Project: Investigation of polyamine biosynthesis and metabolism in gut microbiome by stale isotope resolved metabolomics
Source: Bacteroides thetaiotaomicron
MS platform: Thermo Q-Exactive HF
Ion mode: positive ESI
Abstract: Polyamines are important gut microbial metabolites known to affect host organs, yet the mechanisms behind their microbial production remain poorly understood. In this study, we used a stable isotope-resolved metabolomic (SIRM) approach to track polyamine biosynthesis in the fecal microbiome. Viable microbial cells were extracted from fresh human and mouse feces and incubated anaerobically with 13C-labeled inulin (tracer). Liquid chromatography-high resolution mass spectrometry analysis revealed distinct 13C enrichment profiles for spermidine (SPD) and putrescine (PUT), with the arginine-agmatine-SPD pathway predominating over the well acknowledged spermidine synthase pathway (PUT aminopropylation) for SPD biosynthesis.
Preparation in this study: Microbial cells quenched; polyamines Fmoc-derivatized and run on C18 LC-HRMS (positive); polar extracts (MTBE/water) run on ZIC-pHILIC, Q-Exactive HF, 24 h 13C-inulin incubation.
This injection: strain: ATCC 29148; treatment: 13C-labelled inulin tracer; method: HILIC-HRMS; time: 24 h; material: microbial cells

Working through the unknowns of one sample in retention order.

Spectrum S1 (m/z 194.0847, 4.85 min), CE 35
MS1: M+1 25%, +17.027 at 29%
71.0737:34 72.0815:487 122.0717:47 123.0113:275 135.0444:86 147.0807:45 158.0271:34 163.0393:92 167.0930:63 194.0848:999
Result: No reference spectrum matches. No confident formula. Low-mass fragments fit 72.0815 C4H10N+.

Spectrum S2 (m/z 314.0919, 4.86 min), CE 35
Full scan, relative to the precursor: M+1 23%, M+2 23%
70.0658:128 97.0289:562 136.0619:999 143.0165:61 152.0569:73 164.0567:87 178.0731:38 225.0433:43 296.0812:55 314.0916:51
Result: [M+H]+ of C11H15N5O4S; best candidate, uncertain: 5'-Deoxy-5'-(methylsulfinyl)adenosine, C[S+]([O-])CC1OC(n2cnc3c(N)ncnc32)C(O)C1O. Estimated probability 0.69.
Chance of each structure for C11H15N5O4S [M+H]+: 5'-Deoxy-5'-(methylsulfinyl)adenosine, C[S+]([O-])CC1OC(n2cnc3c(N)ncnc32)C(O)C1O, p=0.69; something else, p=0.31
Peak formulas, by exact mass: 70.0658: C4H8N+; 97.0289: C5H5O2+; 143.0165: C6H7O2S+; 152.0569: C5H6N5O+; 164.0567: C6H6N5O+; 314.0916: C11H16N5O4S+ (precursor)

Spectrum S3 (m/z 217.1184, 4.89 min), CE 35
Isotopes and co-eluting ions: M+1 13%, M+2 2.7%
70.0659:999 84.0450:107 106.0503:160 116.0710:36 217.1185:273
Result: [M+H]+ of C9H16N2O4; a weak lead is prolylthreonine, CC(O)C(NC(=O)C1CCCN1)C(=O)O or something close to it. Class: Carboxylic acids and derivatives. Estimated probability 0.68.
Chance of each structure for C9H16N2O4 [M+H]+: prolylthreonine, CC(O)C(NC(=O)C1CCCN1)C(=O)O, p=0.68; CC(CO)(NC(=O)C1CCCN1)C(=O)O, p=0.03; something else, p=0.29
Peak formulas, by exact mass: 70.0659: C4H8N+; 84.0450: C4H6NO+; 106.0503: C3H8NO3+; 217.1185: C9H17N2O4+ (precursor)

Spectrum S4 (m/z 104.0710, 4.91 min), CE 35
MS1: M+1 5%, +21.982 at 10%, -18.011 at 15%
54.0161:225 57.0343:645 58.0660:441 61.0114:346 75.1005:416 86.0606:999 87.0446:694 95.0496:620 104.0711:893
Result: [M+H]+ of C4H9NO2; best candidate, uncertain: 3-aminoisobutanoic acid, CC(CN)C(=O)O. Estimated probability 0.66.
Chance of each structure for C4H9NO2 [M+H]+: 3-aminoisobutanoic acid, CC(CN)C(=O)O, p=0.66; something else, p=0.34
Peak formulas, by exact mass: 57.0343: C3H5O+ (CH5NO lost); 58.0660: C3H8N+ (CH2O2 lost); 86.0606: C4H8NO+ (H2O lost); 87.0446: C4H7O2+ (NH3 lost); 104.0711: C4H10NO2+ (precursor)

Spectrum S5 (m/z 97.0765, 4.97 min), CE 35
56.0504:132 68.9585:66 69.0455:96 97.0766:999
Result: Tentative composition C5H9N2+. Estimated probability 0.54.
Chance of each structure for C5H8N2 [M+H]+: 1,2-Dimethylimidazole, Cc1nccn1C, p=0.15; something else, p=0.85
Peak formulas, by exact mass: 56.0504: C3H6N+ (C2H3N lost); 69.0455: C3H5N2+ (C2H4 lost); 97.0766: C5H9N2+ (precursor)

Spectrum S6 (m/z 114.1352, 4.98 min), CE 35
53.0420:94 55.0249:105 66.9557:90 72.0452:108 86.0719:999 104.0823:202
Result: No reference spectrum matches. No confident formula. The spectrum may be mixed.

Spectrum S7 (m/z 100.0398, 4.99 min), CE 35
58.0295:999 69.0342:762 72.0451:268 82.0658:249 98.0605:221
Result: Tentative composition C4H6NO2+. Estimated probability 0.63. The spectrum may be mixed.
Peak formulas, by exact mass: 58.0295: C2H4NO+ (C2H2O lost); 72.0451: C3H6NO+ (CO lost)

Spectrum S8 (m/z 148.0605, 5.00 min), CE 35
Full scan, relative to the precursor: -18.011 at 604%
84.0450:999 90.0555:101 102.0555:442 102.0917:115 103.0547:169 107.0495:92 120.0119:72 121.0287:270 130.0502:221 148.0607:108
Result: Likely formula C5H9NO4 ([M+H]+, ion C5H10NO4+). Class: Carboxylic acids and derivatives. Estimated probability 0.89.
Chance of each structure for C5H9NO4 [M+H]+: glutamic acid, NC(CCC(=O)O)C(=O)O, p=0.43; threo-beta-Methylaspartic acid, CC(C(=O)O)C(N)C(=O)O, p=0.14; 4-Hydroxyglutamate semialdehyde, NC(CC(O)C=O)C(=O)O, p=0.07; something else, p=0.36
Peak formulas, by exact mass: 84.0450: C4H6NO+ (CH2O2 + H2O lost); 90.0555: C3H8NO2+ (C2H2O2 lost); 102.0555: C4H8NO2+ (CH2O2 lost); 130.0502: C5H8NO3+ (H2O lost); 148.0607: C5H10NO4+ (precursor)

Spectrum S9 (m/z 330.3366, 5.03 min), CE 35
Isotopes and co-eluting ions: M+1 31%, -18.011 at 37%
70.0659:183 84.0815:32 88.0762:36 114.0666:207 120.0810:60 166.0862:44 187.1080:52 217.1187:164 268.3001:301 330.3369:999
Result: Tentative composition C20H44NO2+.

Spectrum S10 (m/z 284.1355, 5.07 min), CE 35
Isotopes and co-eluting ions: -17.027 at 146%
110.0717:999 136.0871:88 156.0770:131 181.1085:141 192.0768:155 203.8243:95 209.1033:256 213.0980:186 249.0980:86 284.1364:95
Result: [M+H]+ of C11H17N5O4; a weak lead is CC(N)C(=O)NC(Cc1cnc[nH]1)C(=O)NCC(=O)O or something close to it. Class: Polypeptides. Estimated probability 0.62.
Chance of each structure for C11H17N5O4 [M+H]+: CC(N)C(=O)NC(Cc1cnc[nH]1)C(=O)NCC(=O)O, p=0.62; something else, p=0.38
Peak formulas, by exact mass: 110.0717: C5H8N3+; 136.0871: C7H10N3+; 156.0770: C6H10N3O2+; 181.1085: C8H13N4O+; 192.0768: C9H10N3O2+ (C2H8N2O2 lost); 209.1033: C9H13N4O2+ (C2H5NO2 lost); 284.1364: C11H18N5O4+ (precursor)

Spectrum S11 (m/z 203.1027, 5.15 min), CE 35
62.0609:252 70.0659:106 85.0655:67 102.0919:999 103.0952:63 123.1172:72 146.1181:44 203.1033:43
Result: Likely formula C8H14N2O4 ([M+H]+, ion C8H15N2O4+). Estimated probability 0.74. The spectrum may be mixed.
Chance of each structure for C8H14N2O4 [M+H]+: Ser-Pro, NC(CO)C(=O)N1CCCC1C(=O)O, p=0.41; something else, p=0.59
Peak formulas, by exact mass: 62.0609: C2H8NO+; 70.0659: C4H8N+; 85.0655: C5H9O+; 102.0919: C5H12NO+; 203.1033: C8H15N2O4+ (precursor)

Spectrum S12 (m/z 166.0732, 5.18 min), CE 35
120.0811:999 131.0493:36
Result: Tentative composition C6H8N5O+. Much of the strong signal is not assigned to this ion. The spectrum may be mixed.

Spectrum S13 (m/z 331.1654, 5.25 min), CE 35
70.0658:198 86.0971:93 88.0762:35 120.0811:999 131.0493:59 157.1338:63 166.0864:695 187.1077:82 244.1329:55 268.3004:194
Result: Possibly a dimer of the ion at 166.0864. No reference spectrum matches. No confident formula. Low-mass fragments fit 157.1338 C8H17N2O+, 131.0493 C9H7O+, 120.0811 C8H10N+, 86.0971 C5H12N+, 70.0658 C4H8N+. Commonly read as 120.0811 (phenylalanine immonium), 70.0658 (proline immonium), though other structures fit.

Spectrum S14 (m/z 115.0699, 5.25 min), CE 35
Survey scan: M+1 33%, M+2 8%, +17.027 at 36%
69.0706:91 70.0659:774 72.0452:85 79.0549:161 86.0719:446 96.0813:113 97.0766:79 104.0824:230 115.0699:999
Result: Tentative composition C4H8N3O+. The selected precursor is its M+1 isotope peak.

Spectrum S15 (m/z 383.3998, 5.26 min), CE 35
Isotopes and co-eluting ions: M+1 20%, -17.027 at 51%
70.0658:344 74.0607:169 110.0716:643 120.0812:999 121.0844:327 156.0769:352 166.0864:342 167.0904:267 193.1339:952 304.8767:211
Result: Tentative composition C24H51N2O+. This ion alone may not settle the call.

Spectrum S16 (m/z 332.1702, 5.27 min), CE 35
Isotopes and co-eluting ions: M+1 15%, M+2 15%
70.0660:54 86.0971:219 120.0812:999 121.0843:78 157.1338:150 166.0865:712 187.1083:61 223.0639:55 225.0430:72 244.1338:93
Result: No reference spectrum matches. Candidate ion formulas, none certain: C15H26NO7+, score 0.76. Low-mass fragments fit 120.0812 C8H10N+, 86.0971 C5H12N+, 70.0660 C4H8N+. Commonly read as 120.0812 (phenylalanine immonium), 86.0971 (leucine or isoleucine immonium), though other structures fit.

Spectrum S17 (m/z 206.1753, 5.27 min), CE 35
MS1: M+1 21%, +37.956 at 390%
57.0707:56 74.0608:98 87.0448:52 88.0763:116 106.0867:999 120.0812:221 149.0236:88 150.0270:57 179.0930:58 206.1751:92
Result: Likely formula C10H23NO3 ([M+H]+, ion C10H24NO3+). Estimated probability 0.71.
Chance of each structure for C10H23NO3 [M+H]+: 1-[bis(2-hydroxyethyl)amino]hexan-1-ol, CCCCCC(O)N(CCO)CCO, p=0.18; 2-[bis(2-hydroxyethyl)amino]-2-ethylbutan-1-ol, CCC(CC)(CO)N(CCO)CCO, p=0.17; something else, p=0.65
Peak formulas, by exact mass: 57.0707: C4H9+; 74.0608: C3H8NO+; 87.0448: C4H7O2+; 88.0763: C4H10NO+; 106.0867: C4H12NO2+; 206.1751: C10H24NO3+ (precursor)

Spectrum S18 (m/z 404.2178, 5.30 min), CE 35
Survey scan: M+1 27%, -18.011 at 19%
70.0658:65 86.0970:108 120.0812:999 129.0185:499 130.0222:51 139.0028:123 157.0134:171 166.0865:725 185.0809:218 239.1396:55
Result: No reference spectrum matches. Candidate ion formulas, none certain: C21H30N3O5+, score 0.85. Top candidate: [M+H]+ of C21H29N3O5. If C21H30N3O5+: main product ions: 239.1396 C12H19N2O3+, 185.0809 C9H13O4+, 166.0865 C9H12NO2+, 157.0134 C6H5O5+, 129.0185 C5H5O4+, 120.0812 C8H10N+, 86.0970 C5H12N+, 70.0658 C4H8N+.

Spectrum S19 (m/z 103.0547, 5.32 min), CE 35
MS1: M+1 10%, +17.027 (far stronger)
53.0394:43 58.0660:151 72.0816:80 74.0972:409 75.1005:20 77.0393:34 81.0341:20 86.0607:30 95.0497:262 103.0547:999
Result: Composition C8H7+; not identified further. May be an in-source fragment.

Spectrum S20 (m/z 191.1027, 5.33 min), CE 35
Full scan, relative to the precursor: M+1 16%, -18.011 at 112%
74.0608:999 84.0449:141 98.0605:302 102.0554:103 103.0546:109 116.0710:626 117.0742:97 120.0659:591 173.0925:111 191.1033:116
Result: [M+H]+ of C7H14N2O4; a weak lead is alanyl-threonine, CC(N)C(=O)NC(C(=O)O)C(C)O or something close to it. Class: Carboxylic acids and derivatives. Estimated probability 0.51.
Chance of each structure for C7H14N2O4 [M+H]+: alanyl-threonine, CC(N)C(=O)NC(C(=O)O)C(C)O, p=0.51; H-thr-ala-oh, CC(NC(=O)C(N)C(C)O)C(=O)O, p=0.05; something else, p=0.44
Peak formulas, by exact mass: 74.0608: C3H8NO+; 84.0449: C4H6NO+; 98.0605: C5H8NO+ (C2H7NO3 lost); 102.0554: C4H8NO2+ (C3H7NO2 lost); 116.0710: C5H10NO2+ (C2H5NO2 lost); 120.0659: C4H10NO3+ (C3H5NO lost); 173.0925: C7H13N2O3+ (H2O lost); 191.1033: C7H15N2O4+ (precursor)

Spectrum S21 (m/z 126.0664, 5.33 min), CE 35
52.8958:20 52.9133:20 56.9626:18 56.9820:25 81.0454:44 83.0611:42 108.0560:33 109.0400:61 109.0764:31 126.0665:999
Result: Likely formula C5H7N3O ([M+H]+, ion C5H8N3O+).

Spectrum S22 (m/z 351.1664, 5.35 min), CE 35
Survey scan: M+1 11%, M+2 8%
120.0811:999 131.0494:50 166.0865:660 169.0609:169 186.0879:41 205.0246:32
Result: Likely formula C16H22N4O5 ([M+H]+, ion C16H23N4O5+). Estimated probability 0.77.
Peak formulas, by exact mass: 120.0811: C8H10N+; 131.0494: C9H7O+; 166.0865: C9H12NO2+; 169.0609: C7H9N2O3+; 186.0879: C7H12N3O3+

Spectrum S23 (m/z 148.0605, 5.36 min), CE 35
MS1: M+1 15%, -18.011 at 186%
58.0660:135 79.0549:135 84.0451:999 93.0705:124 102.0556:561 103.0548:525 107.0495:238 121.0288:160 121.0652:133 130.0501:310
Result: [M+H]+ of C5H9NO4, probably glutamic acid, NC(CCC(=O)O)C(=O)O. Class: Carboxylic acids and derivatives. Estimated probability 0.90.
Chance of each structure for C5H9NO4 [M+H]+: glutamic acid, NC(CCC(=O)O)C(=O)O, p=0.90; something else, p=0.10
Peak formulas, by exact mass: 58.0660: C3H8N+ (C2H2O4 lost); 84.0451: C4H6NO+ (CH2O2 + H2O lost); 102.0556: C4H8NO2+ (CH2O2 lost); 130.0501: C5H8NO3+ (H2O lost)

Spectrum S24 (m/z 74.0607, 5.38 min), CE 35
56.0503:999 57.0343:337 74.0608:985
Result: Tentative composition C3H8NO+. Estimated probability 0.89.
Chance of each structure for C3H7NO [M+H]+: 2-aminoprop-2-en-1-ol, C=C(N)CO, p=0.15; N-Methylacetamide, CNC(C)=O, p=0.11; Propanamide, CCC(N)=O, p=0.09; 3-aminoprop-2-en-1-ol, NC=CCO, p=0.08; Aminoacetone, CC(=O)CN, p=0.07; something else, p=0.50
Peak formulas, by exact mass: 56.0503: C3H6N+ (H2O lost); 57.0343: C3H5O+ (NH3 lost); 74.0608: C3H8NO+ (precursor)

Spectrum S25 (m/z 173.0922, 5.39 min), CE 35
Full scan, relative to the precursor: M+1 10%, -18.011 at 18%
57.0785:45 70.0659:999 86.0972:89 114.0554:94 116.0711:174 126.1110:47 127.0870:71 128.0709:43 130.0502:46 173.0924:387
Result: Likely Glycyl-L-proline, NCC(=O)N1CCCC1C(=O)O or a close isomer (C7H12N2O3, [M+H]+). Estimated probability 0.90.
Chance of each structure for C7H12N2O3 [M+H]+: Glycyl-L-proline, NCC(=O)N1CCCC1C(=O)O, p=0.90; something else, p=0.10
Peak formulas, by exact mass: 70.0659: C4H8N+; 86.0972: C5H12N+ (C2HNO3 lost); 114.0554: C5H8NO2+ (C2H5NO lost); 116.0711: C5H10NO2+ (C2H3NO lost); 127.0870: C6H11N2O+ (CH2O2 lost); 128.0709: C6H10NO2+ (CH3NO lost); 130.0502: C5H8NO3+ (C2H5N lost); 173.0924: C7H13N2O3+ (precursor)

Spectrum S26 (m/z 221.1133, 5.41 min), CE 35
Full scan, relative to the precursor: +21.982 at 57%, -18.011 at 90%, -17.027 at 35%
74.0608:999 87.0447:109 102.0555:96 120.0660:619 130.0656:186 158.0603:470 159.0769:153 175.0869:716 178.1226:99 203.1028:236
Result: Likely threonyl-threonine, CC(O)C(N)C(=O)NC(C(=O)O)C(C)O or a close isomer (C8H16N2O5, [M+H]+). Estimated probability 0.70.
Chance of each structure for C8H16N2O5 [M+H]+: threonyl-threonine, CC(O)C(N)C(=O)NC(C(=O)O)C(C)O, p=0.70; something else, p=0.30
Peak formulas, by exact mass: 74.0608: C3H8NO+; 87.0447: C4H7O2+; 102.0555: C4H8NO2+; 120.0660: C4H10NO3+; 159.0769: C6H11N2O3+ (C2H6O2 lost); 203.1028: C8H15N2O4+ (H2O lost)

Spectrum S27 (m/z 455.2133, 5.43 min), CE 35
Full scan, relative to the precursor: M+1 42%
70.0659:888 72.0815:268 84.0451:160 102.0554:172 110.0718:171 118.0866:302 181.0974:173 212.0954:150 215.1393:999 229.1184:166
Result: Likely formula C20H30N4O8 ([M+H]+, ion C20H31N4O8+). Estimated probability 0.82.
Chance of each structure: CC(C)C(NC(=O)C1CCCN1C(=O)C(CCC(=O)O)NC(=O)C1CCC(=O)N1)C(=O)O as [M+H]+ (in silico), p=0.13; CC(C)C(NC(=O)C1CCCN1C(=O)C(CCC(=O)O)NC(=O)C(N)CCC(=O)O)C(=O)O as [M+H-H2O]+ (in silico), p=0.03; something else, p=0.84
Peak formulas, by exact mass: 70.0659: C4H8N+; 72.0815: C4H10N+; 84.0451: C4H6NO+; 102.0554: C4H8NO2+; 110.0718: C5H8N3+; 118.0866: C5H12NO2+; 181.0974: C9H13N2O2+; 212.0954: C13H12N2O+•; 215.1393: C10H19N2O3+; 229.1184: C10H17N2O4+

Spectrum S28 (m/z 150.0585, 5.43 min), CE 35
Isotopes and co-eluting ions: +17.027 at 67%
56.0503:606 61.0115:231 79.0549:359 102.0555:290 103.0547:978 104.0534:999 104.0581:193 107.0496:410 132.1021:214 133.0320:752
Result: [M+H]+ of C5H11NO2S, probably Methionine, CSCCC(N)C(=O)O. Class: Carboxylic acids and derivatives. Estimated probability 0.83.
Chance of each structure for C5H11NO2S [M+H]+: Methionine, CSCCC(N)C(=O)O, p=0.83; something else, p=0.17
Peak formulas, by exact mass: 56.0503: C3H6N+ (C2H6O2S lost); 61.0115: C2H5S+ (C3H7NO2 lost); 102.0555: C4H8NO2+ (CH4S lost); 104.0534: C4H10NS+ (CH2O2 lost); 133.0320: C5H9O2S+ (NH3 lost)

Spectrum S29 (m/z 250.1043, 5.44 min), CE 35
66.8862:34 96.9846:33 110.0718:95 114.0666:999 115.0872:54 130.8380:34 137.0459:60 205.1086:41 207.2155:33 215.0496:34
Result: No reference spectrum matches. No confident formula. Low-mass fragments fit 137.0459 C5H5N4O+, 115.0872 C5H11N2O+, 114.0666 C4H8N3O+, 110.0718 C5H8N3+.

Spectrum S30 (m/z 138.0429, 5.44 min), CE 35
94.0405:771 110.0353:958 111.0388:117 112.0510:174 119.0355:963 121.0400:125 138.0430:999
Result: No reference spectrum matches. No confident formula. Low-mass fragments fit 110.0353 C4H4N3O+, 94.0405 C4H4N3+. The spectrum may be mixed.
